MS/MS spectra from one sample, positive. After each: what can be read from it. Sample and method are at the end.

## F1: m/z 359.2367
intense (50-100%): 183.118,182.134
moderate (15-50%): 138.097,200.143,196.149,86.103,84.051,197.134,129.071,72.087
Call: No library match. Formula: undetermined. Small ions: 129.071 C10H9+. It comes off at 3.0 min.

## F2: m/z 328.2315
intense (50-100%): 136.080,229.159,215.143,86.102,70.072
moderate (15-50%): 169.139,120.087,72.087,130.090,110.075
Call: Ion formula probably C14H34NO7+. This spectrum alone may not be enough to confirm it. Much of the strong signal is not assigned to this ion. It comes off at 3.2 min.

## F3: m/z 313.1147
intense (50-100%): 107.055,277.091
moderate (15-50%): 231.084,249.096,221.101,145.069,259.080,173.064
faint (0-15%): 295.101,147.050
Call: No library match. Tentative formulas, best first: C15H21O5S+, score 0.21. It comes off at 4.0 min.

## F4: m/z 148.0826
intense (50-100%): 106.071 [C4H12NS+ (C2H2O lost)],130.070 [C6H12NS+ (H2O lost)],148.081 [C6H14NOS+ precursor]
moderate (15-50%): 103.060 [C5H11S+ (CH3NO lost)],94.072,105.050,120.086 [C5H14NS+ (CO lost)]
faint (0-15%): 95.055,105.073 [C5H13S+ (HNCO lost)],104.061
Call: Ion C6H14NOS+, likely [M+H]+ of C6H13NOS; structure open. Confidence 0.83. It comes off at 3.7 min.

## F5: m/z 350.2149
intense (50-100%): 189.096 [C9H17O2S+],137.065 [C5H13O2S+],175.079 [C8H15O2S+],163.079 [C7H15O2S+],123.049 [C4H11O2S+]
moderate (15-50%): 120.086 [C5H14NS+],149.064 [C6H13O2S+],177.096 [C8H17O2S+],313.146,151.080 [C6H15O2S+]
Call: Ion formula probably C20H32NO2S+. This scan alone may not settle the call. Confidence 0.73. It comes off at 3.7 min.

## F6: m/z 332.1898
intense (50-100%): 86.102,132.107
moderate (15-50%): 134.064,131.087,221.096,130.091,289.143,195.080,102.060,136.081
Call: Ion formula probably C19H26NO4+. This scan alone may not settle the call. Much of the strong signal is not assigned to this ion. It comes off at 2.7 min.

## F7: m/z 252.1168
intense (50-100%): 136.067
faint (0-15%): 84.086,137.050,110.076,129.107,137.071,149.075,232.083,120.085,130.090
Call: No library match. Tentative formulas, best first: C12H18N3OS+, score 0.13. It comes off at 0.7 min.

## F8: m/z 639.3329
intense (50-100%): 236.117,263.142 [C14H19N2O3+],349.200
moderate (15-50%): 377.195,313.179 [C15H25N2O5+],331.191,116.076,120.086,295.168,341.174
Call: Ion formula probably C30H47N4O11+. This scan alone may not settle the call. Confidence 0.52. It comes off at 3.7 min.

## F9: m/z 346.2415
intense (50-100%): 187.148 [C14H19+]
moderate (15-50%): 86.102,142.127
faint (0-15%): 101.076,188.151,84.087,143.122,130.091,120.085,110.077
Call: Ion formula probably C21H32NO3+. This scan alone may not settle the call. Confidence 0.70. It comes off at 3.3 min.

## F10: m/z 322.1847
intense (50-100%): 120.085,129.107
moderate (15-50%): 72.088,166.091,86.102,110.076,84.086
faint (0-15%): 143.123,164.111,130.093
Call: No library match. Formula: undetermined. It comes off at 3.2 min.

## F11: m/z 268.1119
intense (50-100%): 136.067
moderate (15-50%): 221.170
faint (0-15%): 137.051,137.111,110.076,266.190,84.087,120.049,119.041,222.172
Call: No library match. Tentative formulas, best first: C12H18N3O2S+, score 0.13. It comes off at 0.7 min.

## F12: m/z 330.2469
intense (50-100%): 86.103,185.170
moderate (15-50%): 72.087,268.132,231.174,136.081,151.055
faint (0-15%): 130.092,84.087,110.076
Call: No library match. Formula: undetermined. It comes off at 3.2 min.

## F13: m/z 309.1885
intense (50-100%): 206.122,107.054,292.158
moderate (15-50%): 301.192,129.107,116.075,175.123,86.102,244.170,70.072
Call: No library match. Formula: undetermined. It comes off at 2.9 min.

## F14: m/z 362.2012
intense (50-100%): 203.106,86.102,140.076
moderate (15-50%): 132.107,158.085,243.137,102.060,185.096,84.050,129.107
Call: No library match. Formula: undetermined. It comes off at 2.7 min.

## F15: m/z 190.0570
intense (50-100%): 144.049 [C6H10NOS+ (CH2O2 lost)],162.059 [C6H12NO2S+ (CO lost)],116.054 [C5H10NS+ (C2H2O3 lost)]
faint (0-15%): 89.044,145.052,163.062,117.057
Call: Ion C7H12NO3S+, likely [M+H]+ of C7H11NO3S; structure open. Class: Carboxylic acids and derivatives. Confidence 0.89. It comes off at 3.7 min.

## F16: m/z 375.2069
intense (50-100%): 303.182 [C16H23N4O2+ (C3H4O2 lost)],375.202 [C19H27N4O4+ precursor]
faint (0-15%): 120.086,304.185,129.107,263.143,245.141,86.102,170.066,70.072
Call: Ion formula probably C19H27N4O4+. This scan alone may not settle the call. Confidence 0.53. It comes off at 4.0 min.
Ranked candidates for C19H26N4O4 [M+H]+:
  CCC(C)C(NC(=O)C(Cc1c[nH]c2ccccc12)NC(=O)CN)C(=O)O 7%
  CC(C)CC(NC(=O)C(Cc1c[nH]c2ccccc12)NC(=O)CN)C(=O)O 6%
  something else 87%

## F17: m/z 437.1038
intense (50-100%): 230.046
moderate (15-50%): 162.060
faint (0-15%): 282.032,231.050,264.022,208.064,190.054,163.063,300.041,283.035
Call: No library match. Tentative formulas, best first: C19H21N2O8S+, score 0.14. It comes off at 2.8 min.

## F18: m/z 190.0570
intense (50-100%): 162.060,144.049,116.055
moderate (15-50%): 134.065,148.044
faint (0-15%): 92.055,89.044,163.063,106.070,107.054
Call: Reads as aluminium adduct ion (AlC10H11O2+). Confidence 0.58. It comes off at 2.8 min.

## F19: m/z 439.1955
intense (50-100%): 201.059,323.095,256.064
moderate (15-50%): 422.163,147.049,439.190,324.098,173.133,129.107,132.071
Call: Reads as calcium adduct ion (CaC16H35N2O9+). Confidence 0.51. It comes off at 3.6 min.

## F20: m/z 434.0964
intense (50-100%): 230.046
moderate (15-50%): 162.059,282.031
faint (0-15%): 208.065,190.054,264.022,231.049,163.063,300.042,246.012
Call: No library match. Tentative formulas, best first: C15H21N3O10P+, score 0.18. It comes off at 2.8 min.

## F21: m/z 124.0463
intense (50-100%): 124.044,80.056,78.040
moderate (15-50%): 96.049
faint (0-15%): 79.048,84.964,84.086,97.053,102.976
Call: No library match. Formula: undetermined. Neutral losses: CO2 to 80.056, CH2O2 to 78.040. It comes off at 0.4 min.

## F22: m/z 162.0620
intense (50-100%): 116.054 [C5H10NS+ (CH2O2 lost)],144.050 [C6H10NOS+ (H2O lost)]
moderate (15-50%): 162.059 [C6H12NO2S+ precursor],89.044,134.065 [C5H12NOS+ (CO lost)]
faint (0-15%): 107.054 [C4H11OS+ (C2HNO lost)],117.060,133.057,106.071 [C4H12NS+ (C2O2 lost)],145.053
Call: Ion C6H12NO2S+, likely [M+H]+ of C6H11NO2S; structure open. Confidence 0.83. It comes off at 2.8 min.

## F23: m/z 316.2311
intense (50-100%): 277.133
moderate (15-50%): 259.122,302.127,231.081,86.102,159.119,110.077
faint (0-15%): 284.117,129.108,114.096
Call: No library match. Formula: undetermined. Small ions: 159.119 C12H15+. It comes off at 2.9 min.

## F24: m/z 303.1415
intense (50-100%): 146.064 [C6H12NOS+],257.132 [C12H21N2O2S+ (CH2O2 lost)],180.106 [C7H18NO2S+]
moderate (15-50%): 229.138 [C11H21N2OS+ (C2H2O3 lost)],148.080 [C6H14NOS+],124.082
faint (0-15%): 120.086 [C5H14NS+],285.128 [C13H21N2O3S+ (H2O lost)],107.092,225.056
Call: Ion formula probably C13H23N2O4S+. This scan alone may not settle the call. Confidence 0.65. It comes off at 4.2 min.

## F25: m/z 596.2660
intense (50-100%): 462.270
moderate (15-50%): 337.256,463.273,126.027
faint (0-15%): 319.246,338.259,227.147 [C13H23OS+],208.068,480.281,464.271
Call: Tentatively 3-Sulfocholyltaurine, CC(CCC(=O)NCCS(=O)(=O)O)C1CCC2C3C(O)CC4CC(OS(=O)(=O)O)CCC4(C)C3CC(O)C12C or a related isomer (C26H45NO10S2, [M+H]+). Confidence 0.53. It comes off at 4.1 min.
Ranked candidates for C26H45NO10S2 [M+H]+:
  3-Sulfocholyltaurine, CC(CCC(=O)NCCS(=O)(=O)O)C1CCC2C3C(O)CC4CC(OS(=O)(=O)O)CCC4(C)C3CC(O)C12C 40%
  CC(CCC(=O)NCCS(=O)(=O)O)C1CCC2C3C(OS(=O)(=O)O)CC4CC(O)CCC4(C)C3CC(O)C12C 13%
  CC(CCC(=O)NCCS(=O)(=O)O)C1CCC2C3C(OS(=O)(=O)O)C(O)C4CC(O)CCC4(C)C3CCC12C 6%
  something else 41%

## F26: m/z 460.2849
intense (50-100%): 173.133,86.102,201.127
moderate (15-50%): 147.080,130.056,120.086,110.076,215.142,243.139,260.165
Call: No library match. Formula: undetermined. It comes off at 3.2 min.

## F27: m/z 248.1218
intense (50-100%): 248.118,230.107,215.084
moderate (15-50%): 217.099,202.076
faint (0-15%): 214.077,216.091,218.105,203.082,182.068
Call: Reads as metal adduct ion. Confidence 0.51. It comes off at 2.6 min.

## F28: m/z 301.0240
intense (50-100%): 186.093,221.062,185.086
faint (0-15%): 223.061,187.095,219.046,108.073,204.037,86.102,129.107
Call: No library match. Tentative formulas, best first: C12H14ClN2OS2+, score 0.58. The first would be C12H13ClN2OS2 as [M+H]+. It comes off at 1.6 min.

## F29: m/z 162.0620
intense (50-100%): 162.060 [C6H12NO2S+ precursor]
moderate (15-50%): 116.055 [C5H10NS+ (CH2O2 lost)],144.049 [C6H10NOS+ (H2O lost)],89.044
faint (0-15%): 120.050 [C4H10NOS+ (C2H2O lost)],134.063 [C5H12NOS+ (CO lost)],117.059,92.055 [C3H10NS+ (C3H2O2 lost)],107.055,94.070
Call: Ion C6H12NO2S+, likely [M+H]+ of C6H11NO2S; structure open. Confidence 0.85. It comes off at 3.5 min.

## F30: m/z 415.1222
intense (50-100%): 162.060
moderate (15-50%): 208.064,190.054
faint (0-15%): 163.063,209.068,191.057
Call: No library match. Tentative formulas, best first: C14H27N2O8S2+, score 0.14. It comes off at 2.8 min.

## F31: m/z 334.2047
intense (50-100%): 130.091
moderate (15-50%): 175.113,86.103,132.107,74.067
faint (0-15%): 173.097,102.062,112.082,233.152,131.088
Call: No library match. Formula: undetermined. It comes off at 2.6 min.

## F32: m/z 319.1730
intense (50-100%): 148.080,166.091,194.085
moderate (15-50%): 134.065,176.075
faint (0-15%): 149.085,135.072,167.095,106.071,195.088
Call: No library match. Tentative formulas, best first: C14H27N2O4S+, score 0.16. It comes off at 4.1 min.

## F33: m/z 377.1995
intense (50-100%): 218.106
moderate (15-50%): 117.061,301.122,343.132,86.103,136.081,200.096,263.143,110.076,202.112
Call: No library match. Formula: undetermined. It comes off at 3.0 min.

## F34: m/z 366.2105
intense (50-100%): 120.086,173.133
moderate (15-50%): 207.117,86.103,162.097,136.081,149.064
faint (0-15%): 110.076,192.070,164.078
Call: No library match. Formula: undetermined. It comes off at 3.6 min.

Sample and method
Organism: Mus musculus
MS platform: impact
Sample metadata: method: LC-MS C18 positive ESI, maXis Impact; treatment: Trypanosoma cruzi infection (CL+Luc); extract: 50% methanol; material: feces; health: Chagas disease (infected); infection phase: post; time: day 64 post-infection; latitude and longitude as deposited: 32.84 N, 117.26 W
MassIVE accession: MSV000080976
